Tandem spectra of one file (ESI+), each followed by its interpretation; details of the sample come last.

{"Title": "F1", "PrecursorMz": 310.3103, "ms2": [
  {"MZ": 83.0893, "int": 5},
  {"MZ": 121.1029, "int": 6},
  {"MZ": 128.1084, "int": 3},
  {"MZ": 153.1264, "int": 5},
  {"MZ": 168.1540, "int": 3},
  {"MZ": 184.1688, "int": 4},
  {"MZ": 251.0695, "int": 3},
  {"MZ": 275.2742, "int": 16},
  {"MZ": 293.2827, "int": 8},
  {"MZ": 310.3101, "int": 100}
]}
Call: Best ion formula, uncertain: C20H40NO+. tR 10.4 min.

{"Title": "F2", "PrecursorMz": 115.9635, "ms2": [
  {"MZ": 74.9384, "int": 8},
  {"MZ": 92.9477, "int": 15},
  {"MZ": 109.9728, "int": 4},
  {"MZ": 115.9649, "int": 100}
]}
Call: Reads as inorganic or metal-containing ion. This scan alone may not settle the call. tR 10.6 min.

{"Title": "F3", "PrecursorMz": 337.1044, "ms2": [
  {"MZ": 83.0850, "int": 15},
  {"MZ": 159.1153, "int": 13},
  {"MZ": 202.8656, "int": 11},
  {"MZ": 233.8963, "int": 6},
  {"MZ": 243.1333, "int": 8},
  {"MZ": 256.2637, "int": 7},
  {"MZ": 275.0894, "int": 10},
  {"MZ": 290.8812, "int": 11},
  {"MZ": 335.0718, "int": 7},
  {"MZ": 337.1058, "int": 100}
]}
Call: Best ion formula, uncertain: C18H18NaO5+. tR 10.6 min.

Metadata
Source: Citrus sinensis
Instrument: maXis 4G
Study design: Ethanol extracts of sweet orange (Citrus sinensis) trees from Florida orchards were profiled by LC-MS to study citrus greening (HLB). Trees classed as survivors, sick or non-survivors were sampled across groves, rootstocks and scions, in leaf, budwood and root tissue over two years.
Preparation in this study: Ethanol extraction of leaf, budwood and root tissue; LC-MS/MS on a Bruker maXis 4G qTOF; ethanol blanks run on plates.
Genotype: rootstock Swingle
Material: Roots
Strain: Valencia scion
Health: Sick
Setting: orchard grove
Extract: ethanol
Disease rating: 3
Project: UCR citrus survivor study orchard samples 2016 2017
Tags: citrus, HLB, greening, leaf, orange, orchard
